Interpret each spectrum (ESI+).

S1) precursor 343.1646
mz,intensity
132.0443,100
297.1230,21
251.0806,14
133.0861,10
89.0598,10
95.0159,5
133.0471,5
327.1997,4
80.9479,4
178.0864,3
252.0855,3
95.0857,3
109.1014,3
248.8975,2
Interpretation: [M+H]+ of C19H22N2O4; a weak lead is CCOC(=O)Nc1ccccc1Cc1ccccc1NC(=O)OCC or something close to it. Likely class: Benzene and substituted derivatives. RT = 119 s.
Possible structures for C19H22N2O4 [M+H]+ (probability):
- CCOC(=O)Nc1ccccc1Cc1ccccc1NC(=O)OCC 32%
- CCOC(=O)Nc1ccc(Cc2ccc(NC(=O)OCC)cc2)cc1 26%
- CCOC(=O)Nc1ccc(Cc2ccccc2NC(=O)OCC)cc1 6%
- other 36%
Fragment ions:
- m/z 132.0443 C8H6NO+
- m/z 297.1230 C17H17N2O3+

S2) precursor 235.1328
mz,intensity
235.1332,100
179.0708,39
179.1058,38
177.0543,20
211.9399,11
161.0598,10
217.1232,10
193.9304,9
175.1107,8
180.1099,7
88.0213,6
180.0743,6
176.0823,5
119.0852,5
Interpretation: C14H19O3+; most likely C14H18O3 as [M+H]+. No structure assigned. RT = 120 s.
Fragment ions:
- m/z 119.0852 C9H11+
- m/z 161.0598 C10H9O2+
- m/z 175.1107 C12H15O+
- m/z 176.0823 C11H12O2+•
- m/z 177.0543 C10H9O3+
- m/z 179.0708 C10H11O3+
- m/z 179.1058 C11H15O2+
- m/z 235.1332 C14H19O3+ (precursor)

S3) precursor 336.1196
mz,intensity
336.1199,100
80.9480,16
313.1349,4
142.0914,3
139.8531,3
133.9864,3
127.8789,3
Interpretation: Composition C18H19NNaO4+; not identified further. This ion alone may not settle the call. RT = 120 s

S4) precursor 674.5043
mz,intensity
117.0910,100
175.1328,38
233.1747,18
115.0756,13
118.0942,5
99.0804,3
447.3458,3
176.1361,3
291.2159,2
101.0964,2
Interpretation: [M+NH4]+ of C33H68O12; probably PPG (11), CC(O)COC(C)COC(C)COC(C)COC(C)COC(C)COC(C)COC(C)COC(C)COC(C)COC(C)CO or a near isomer. Likely class: Organooxygen compounds. RT = 121 s.
Possible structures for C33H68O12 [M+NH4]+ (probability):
- PPG (11), CC(O)COC(C)COC(C)COC(C)COC(C)COC(C)COC(C)COC(C)COC(C)COC(C)COC(C)CO 36%
- other 64%
Fragment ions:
- m/z 115.0756 C6H11O2+
- m/z 117.0910 C6H13O2+
- m/z 175.1328 C9H19O3+
- m/z 233.1747 C12H25O4+

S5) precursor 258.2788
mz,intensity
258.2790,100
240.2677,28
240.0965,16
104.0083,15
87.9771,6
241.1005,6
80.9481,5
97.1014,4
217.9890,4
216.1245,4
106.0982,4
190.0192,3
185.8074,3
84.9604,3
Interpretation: Ion formula probably C16H36NO+. A better scan would help confirm this. RT = 121 s

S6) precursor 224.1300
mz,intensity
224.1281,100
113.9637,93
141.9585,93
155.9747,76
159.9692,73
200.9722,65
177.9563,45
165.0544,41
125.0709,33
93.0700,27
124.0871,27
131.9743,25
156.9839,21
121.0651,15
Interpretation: Unassigned. RT = 122 s

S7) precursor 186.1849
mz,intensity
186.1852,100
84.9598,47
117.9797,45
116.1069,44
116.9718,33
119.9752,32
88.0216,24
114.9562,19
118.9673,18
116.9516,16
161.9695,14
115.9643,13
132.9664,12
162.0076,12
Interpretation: C11H24NO+; most likely C11H23NO as [M+H]+. No structure assigned. Much of the strong signal is not assigned to this ion. RT = 123 s

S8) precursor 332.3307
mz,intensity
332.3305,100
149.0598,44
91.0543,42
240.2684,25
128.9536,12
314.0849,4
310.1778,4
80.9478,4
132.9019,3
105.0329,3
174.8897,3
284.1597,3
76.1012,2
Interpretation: Composition C23H42N+; not identified further. Likely class: Benzene and substituted derivatives. RT = 125 s.
Fragment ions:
- m/z 91.0543 C7H7+
- m/z 240.2684 C16H34N+
- m/z 332.3305 C23H42N+ (precursor)

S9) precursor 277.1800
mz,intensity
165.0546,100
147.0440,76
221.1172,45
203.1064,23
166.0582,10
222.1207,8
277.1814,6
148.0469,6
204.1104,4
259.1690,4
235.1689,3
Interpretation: [M+H]+ of C17H24O3; a weak lead is 3,5-Di-tert-butyl-4-hydroxycinnamic acid, (E)-, CC(C)(C)c1cc(C=CC(=O)O)cc(C(C)(C)C)c1O or something close to it. Likely class: Cinnamic acids and derivatives. RT = 126 s.
Possible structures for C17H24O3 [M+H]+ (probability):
- 3,5-Di-tert-butyl-4-hydroxycinnamic acid, (E)-, CC(C)(C)c1cc(C=CC(=O)O)cc(C(C)(C)C)c1O 41%
- 6,8-ditert-butyl-2-hydroxy-2,3-dihydrochromen-4-one, CC(C)(C)c1cc2c(c(C(C)(C)C)c1)OC(O)CC2=O 4%
- other 55%
Fragment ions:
- m/z 147.0440 C9H7O2+
- m/z 165.0546 C9H9O3+
- m/z 203.1064 C13H15O2+
- m/z 221.1172 C13H17O3+
- m/z 277.1814 C17H25O3+ (precursor)

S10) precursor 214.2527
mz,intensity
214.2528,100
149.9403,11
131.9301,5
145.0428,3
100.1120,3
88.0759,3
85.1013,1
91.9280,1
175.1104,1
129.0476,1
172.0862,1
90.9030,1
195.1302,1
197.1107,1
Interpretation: Ion formula probably C14H32N+. RT = 127 s

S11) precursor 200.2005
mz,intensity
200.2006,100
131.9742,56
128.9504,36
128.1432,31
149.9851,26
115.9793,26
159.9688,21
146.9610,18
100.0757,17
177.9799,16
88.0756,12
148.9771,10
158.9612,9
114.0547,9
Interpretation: C12H26NO+; most likely C12H25NO as [M+H]+. No structure assigned. RT = 129 s

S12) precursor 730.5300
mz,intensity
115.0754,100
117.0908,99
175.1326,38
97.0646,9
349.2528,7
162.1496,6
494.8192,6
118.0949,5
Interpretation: C36H76NO13+; most likely C36H72O13 as [M+NH4]+. No structure assigned. RT = 129 s.
Possible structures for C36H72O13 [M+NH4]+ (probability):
- CC(O)COC(C)COC(C)COC(C)COC(C)COC(C)COC(C)COC(C)COC(C)COC(C)COC(C)COCC1CO1 (in silico) 11%
- other 89%
Fragment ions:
- m/z 97.0646 C6H9O+
- m/z 115.0754 C6H11O2+
- m/z 117.0908 C6H13O2+
- m/z 162.1496 C8H20NO2+
- m/z 175.1326 C9H19O3+
- m/z 349.2528 C25H33O+

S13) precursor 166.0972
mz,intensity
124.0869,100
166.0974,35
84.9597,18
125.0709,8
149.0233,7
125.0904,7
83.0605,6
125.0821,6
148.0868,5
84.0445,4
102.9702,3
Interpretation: C8H12N3O+; most likely C8H11N3O as [M+H]+. No structure assigned. RT = 130 s.
Possible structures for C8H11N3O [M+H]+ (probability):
- N-(2,4-diaminophenyl)acetamide, CC(=O)Nc1ccc(N)cc1N 5%
- CC(=O)Nc1cnc(C)nc1C (in silico) 5%
- N-(2,5-dimethylpyrimidin-4-yl)acetamide, CC(=O)Nc1nc(C)ncc1C (in silico) 3%
- other 87%
Fragment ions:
- m/z 83.0605 C4H7N2+
- m/z 124.0869 C6H10N3+
- m/z 125.0709 C6H9N2O+
- m/z 148.0868 C8H10N3+
- m/z 166.0974 C8H12N3O+ (precursor)

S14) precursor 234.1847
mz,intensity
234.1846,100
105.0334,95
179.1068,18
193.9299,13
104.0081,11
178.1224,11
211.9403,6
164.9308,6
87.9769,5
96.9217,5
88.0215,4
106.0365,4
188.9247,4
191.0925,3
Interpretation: C15H24NO+; most likely C15H23NO as [M+H]+. No structure assigned. Likely class: Benzene and substituted derivatives. RT = 130 s.
Possible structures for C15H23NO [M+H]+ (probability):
- N,N-dibutylbenzamide, CCCCN(CCCC)C(=O)c1ccccc1 24%
- N,N-bis(2-methylpropyl)benzamide, CC(C)CN(CC(C)C)C(=O)c1ccccc1 4%
- N-octylbenzamide, CCCCCCCCNC(=O)c1ccccc1 3%
- other 69%
Fragment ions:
- m/z 105.0334 C7H5O+
- m/z 178.1224 C11H16NO+
- m/z 234.1846 C15H24NO+ (precursor)

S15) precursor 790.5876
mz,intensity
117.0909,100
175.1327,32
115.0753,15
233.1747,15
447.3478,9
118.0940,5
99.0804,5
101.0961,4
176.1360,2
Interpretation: [M+NH4]+ of C39H80O14; a weak lead is CC(O)COC(C)COC(C)COC(C)COC(C)COC(C)COC(C)COC(C)COC(C)COC(C)COC(C)COC(C)COC(C)CO or something close to it. Likely class: Organooxygen compounds. RT = 132 s.
Possible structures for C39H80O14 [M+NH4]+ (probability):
- CC(O)COC(C)COC(C)COC(C)COC(C)COC(C)COC(C)COC(C)COC(C)COC(C)COC(C)COC(C)COC(C)CO 47%
- other 53%
Fragment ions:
- m/z 99.0804 C6H11O+
- m/z 115.0753 C6H11O2+
- m/z 117.0909 C6H13O2+
- m/z 175.1327 C9H19O3+
- m/z 233.1747 C12H25O4+

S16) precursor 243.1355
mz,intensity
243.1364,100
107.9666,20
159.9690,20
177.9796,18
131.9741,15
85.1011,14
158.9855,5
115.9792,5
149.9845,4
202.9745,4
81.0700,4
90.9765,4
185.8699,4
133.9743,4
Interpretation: Ion formula probably C14H20NaO2+. This ion alone may not settle the call. RT = 133 s

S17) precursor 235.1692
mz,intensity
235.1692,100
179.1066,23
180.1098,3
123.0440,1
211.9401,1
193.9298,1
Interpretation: [M+H]+ of C15H22O2, probably 3,5-Ditert-butyl-4-hydroxybenzaldehyde, CC(C)(C)c1cc(C=O)cc(C(C)(C)C)c1O. RT = 134 s.
Possible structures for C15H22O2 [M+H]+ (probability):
- 3,5-Ditert-butyl-4-hydroxybenzaldehyde, CC(C)(C)c1cc(C=O)cc(C(C)(C)C)c1O 70%
- 3,5-Di-tert-butylsalicylaldehyde, CC(C)(C)c1cc(C=O)c(O)c(C(C)(C)C)c1 5%
- other 25%
Fragment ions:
- m/z 123.0440 C7H7O2+
- m/z 179.1066 C11H15O2+ (piece *c1cc(C=O)cc(C(C)(C)C)c1O)
- m/z 235.1692 C15H23O2+ (precursor)

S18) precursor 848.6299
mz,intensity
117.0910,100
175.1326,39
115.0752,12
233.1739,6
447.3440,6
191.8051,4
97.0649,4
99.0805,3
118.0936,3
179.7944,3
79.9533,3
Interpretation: [M+NH4]+ of C42H86O15, probably CC(O)COC(C)COC(C)COC(C)COC(C)COC(C)COC(C)COC(C)COC(C)COC(C)COC(C)COC(C)COC(C)COC(C)CO. Likely class: Organooxygen compounds. RT = 136 s.
Possible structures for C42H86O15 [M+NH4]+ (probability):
- CC(O)COC(C)COC(C)COC(C)COC(C)COC(C)COC(C)COC(C)COC(C)COC(C)COC(C)COC(C)COC(C)COC(C)CO 77%
- other 23%
Fragment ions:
- m/z 115.0752 C6H11O2+
- m/z 117.0910 C6H13O2+
- m/z 175.1326 C9H19O3+
- m/z 233.1739 C12H25O4+

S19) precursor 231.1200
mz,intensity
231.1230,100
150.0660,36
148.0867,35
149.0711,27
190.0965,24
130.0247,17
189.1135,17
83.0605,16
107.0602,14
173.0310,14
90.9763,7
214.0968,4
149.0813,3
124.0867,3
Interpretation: Unassigned. RT = 137 s

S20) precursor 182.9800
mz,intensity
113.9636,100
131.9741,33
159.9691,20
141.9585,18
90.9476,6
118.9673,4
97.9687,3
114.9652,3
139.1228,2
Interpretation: Reads as inorganic or metal-containing ion. RT = 137 s

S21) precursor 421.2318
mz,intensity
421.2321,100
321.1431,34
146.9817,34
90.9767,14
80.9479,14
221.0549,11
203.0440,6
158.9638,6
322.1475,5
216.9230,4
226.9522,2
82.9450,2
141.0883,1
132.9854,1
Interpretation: [M+Na]+ of C18H39O7P, probably Tri(butoxyethyl)phosphate, CCCCOCCOP(=O)(OCCOCCCC)OCCOCCCC. Likely class: Organic phosphoric acids and derivatives. RT = 139 s.
Possible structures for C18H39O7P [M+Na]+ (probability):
- Tri(butoxyethyl)phosphate, CCCCOCCOP(=O)(OCCOCCCC)OCCOCCCC 77%
- other 23%
Fragment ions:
- m/z 141.0883 C6H14NaO2+
- m/z 146.9817 C2H5NaO4P+
- m/z 203.0440 C6H13NaO4P+
- m/z 221.0549 C6H15NaO5P+
- m/z 321.1431 C12H27NaO6P+
- m/z 421.2321 C18H39NaO7P+ (precursor)

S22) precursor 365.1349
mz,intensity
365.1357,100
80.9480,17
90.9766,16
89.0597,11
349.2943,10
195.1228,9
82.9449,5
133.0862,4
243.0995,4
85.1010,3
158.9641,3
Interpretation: No confident match or formula. RT = 139 s

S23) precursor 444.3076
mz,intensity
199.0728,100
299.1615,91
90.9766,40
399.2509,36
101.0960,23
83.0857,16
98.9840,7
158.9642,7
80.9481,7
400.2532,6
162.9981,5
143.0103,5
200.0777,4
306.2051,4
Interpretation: C20H47NO7P+; most likely C20H43O7P as [M+NH4]+. No structure assigned. RT = 139 s.
Possible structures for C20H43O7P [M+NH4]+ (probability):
- CCCCCCOCCOP(=O)(OCCOCCCC)OCCOCCCC (in silico) 10%
- other 90%
Fragment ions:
- m/z 83.0857 C6H11+
- m/z 98.9840 H4O4P+
- m/z 101.0960 C6H13O+
- m/z 143.0103 C2H8O5P+
- m/z 199.0728 C6H16O5P+
- m/z 299.1615 C12H28O6P+
- m/z 399.2509 C18H40O7P+

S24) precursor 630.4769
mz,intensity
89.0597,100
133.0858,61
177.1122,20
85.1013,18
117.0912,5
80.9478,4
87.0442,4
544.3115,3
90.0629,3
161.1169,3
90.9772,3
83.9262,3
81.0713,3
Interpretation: Ion formula probably C31H68NO11+. Likely class: Organooxygen compounds. RT = 140 s.
Possible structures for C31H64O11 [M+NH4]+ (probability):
- CCCCCCCCCCCOCCOCCOCCOCCOCCOCCOCCOCCOCCOCCO 30%
- CCCCCCCCCCOCC(C)OCCOCCOCCOCCOCCOCCOCCOCCOCCO (in silico) 4%
- other 66%
Fragment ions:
- m/z 85.1013 C6H13+
- m/z 89.0597 C4H9O2+
- m/z 117.0912 C6H13O2+
- m/z 133.0858 C6H13O3+
- m/z 177.1122 C8H17O4+

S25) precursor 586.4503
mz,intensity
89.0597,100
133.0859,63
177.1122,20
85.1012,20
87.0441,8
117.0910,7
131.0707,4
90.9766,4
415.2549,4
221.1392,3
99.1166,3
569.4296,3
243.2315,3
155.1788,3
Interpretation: [M+NH4]+ of C29H60O10; a weak lead is CCCCCCCCCCCOCCOCCOCCOCCOCCOCCOCCOCCOCCO or something close to it. Likely class: Organooxygen compounds. RT = 141 s.
Possible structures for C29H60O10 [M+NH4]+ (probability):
- CCCCCCCCCCCOCCOCCOCCOCCOCCOCCOCCOCCOCCO 56%
- other 44%
Fragment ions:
- m/z 85.1012 C6H13+
- m/z 87.0441 C4H7O2+
- m/z 89.0597 C4H9O2+
- m/z 117.0910 C6H13O2+
- m/z 131.0707 C6H11O3+
- m/z 133.0859 C6H13O3+
- m/z 177.1122 C8H17O4+

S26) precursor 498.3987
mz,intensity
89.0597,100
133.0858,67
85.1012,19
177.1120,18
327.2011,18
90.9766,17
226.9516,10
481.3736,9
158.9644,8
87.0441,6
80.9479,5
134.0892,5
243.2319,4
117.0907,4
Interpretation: [M+NH4]+ of C25H52O8; a weak lead is CCCCCCCCCCCOCCOCCOCCOCCOCCOCCOCCO or something close to it. Likely class: Organooxygen compounds. RT = 142 s.
Possible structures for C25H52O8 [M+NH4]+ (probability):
- CCCCCCCCCCCOCCOCCOCCOCCOCCOCCOCCO 55%
- other 45%
Fragment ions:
- m/z 85.1012 C6H13+
- m/z 87.0441 C4H7O2+
- m/z 89.0597 C4H9O2+
- m/z 117.0907 C6H13O2+
- m/z 133.0858 C6H13O3+
- m/z 177.1120 C8H17O4+
- m/z 243.2319 C15H31O2+
- m/z 327.2011 C14H31O8+
- m/z 481.3736 C25H53O8+

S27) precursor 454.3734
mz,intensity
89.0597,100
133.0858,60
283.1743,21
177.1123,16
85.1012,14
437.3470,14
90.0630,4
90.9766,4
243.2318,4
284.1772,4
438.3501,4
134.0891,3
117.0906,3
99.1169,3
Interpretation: [M+NH4]+ of C23H48O7; a weak lead is CCCCCCCCCCCOCCOCCOCCOCCOCCOCCO or something close to it. Likely class: Organooxygen compounds. RT = 143 s.
Possible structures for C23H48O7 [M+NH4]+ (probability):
- CCCCCCCCCCCOCCOCCOCCOCCOCCOCCO 39%
- other 61%
Fragment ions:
- m/z 85.1012 C6H13+
- m/z 89.0597 C4H9O2+
- m/z 133.0858 C6H13O3+
- m/z 177.1123 C8H17O4+
- m/z 243.2318 C15H31O2+
- m/z 283.1743 C12H27O7+
- m/z 437.3470 C23H49O7+

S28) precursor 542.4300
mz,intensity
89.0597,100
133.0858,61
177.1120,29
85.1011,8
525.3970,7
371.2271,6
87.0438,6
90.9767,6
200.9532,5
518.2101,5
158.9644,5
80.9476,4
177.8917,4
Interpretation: Unknown. RT = 143 s

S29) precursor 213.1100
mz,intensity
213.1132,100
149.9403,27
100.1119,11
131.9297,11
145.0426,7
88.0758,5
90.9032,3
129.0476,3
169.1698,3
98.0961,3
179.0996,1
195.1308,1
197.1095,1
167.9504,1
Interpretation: Unknown. RT = 143 s

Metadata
Mass spectrometer: Q Exactive
Study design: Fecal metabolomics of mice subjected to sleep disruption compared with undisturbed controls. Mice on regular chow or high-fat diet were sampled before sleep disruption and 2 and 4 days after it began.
Run type: blank
Study: ONR MouseStudy
Keywords: Sleep Disruption
